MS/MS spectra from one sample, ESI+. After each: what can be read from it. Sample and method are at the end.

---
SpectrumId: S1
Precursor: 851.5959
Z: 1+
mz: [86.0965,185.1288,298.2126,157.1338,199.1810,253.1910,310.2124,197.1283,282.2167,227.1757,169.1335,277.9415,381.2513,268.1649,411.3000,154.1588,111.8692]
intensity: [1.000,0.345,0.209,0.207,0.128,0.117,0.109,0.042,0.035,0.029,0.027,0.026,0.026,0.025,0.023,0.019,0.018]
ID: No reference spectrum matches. No formula scored well. Small ions: 157.1338 C8H17N2O+, 86.0965 C5H12N+. Possible markers: 86.0965 (leucine or isoleucine immonium). Observed at 342 s.

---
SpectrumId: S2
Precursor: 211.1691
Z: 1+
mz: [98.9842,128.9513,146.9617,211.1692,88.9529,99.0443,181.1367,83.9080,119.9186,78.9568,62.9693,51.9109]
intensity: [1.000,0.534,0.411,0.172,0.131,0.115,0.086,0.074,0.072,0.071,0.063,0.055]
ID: Best ion formula, uncertain: C13H23O2+. Some main peaks are unassigned, so the spectrum may be mixed. Observed at 368 s.

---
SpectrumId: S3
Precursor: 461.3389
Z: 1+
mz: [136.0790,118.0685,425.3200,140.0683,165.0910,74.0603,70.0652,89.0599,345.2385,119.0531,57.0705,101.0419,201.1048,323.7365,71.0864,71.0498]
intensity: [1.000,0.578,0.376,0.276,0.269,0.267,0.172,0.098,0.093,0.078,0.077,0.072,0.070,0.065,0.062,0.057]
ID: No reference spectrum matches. No formula scored well. Small ions: 89.0599 C4H9O2+, 74.0603 C3H8NO+, 71.0498 C4H7O+, 70.0652 C4H8N+, 57.0705 C4H9+. Possible markers: 70.0652 (proline immonium). Observed at 419 s.

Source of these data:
Species: Rattus norvegicus
Instrument: Q Exactive
Preparation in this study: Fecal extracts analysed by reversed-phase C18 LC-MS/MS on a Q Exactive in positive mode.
Sample: material: feces; treatment: control diet
Title: ONR Primary - Rat - fecal
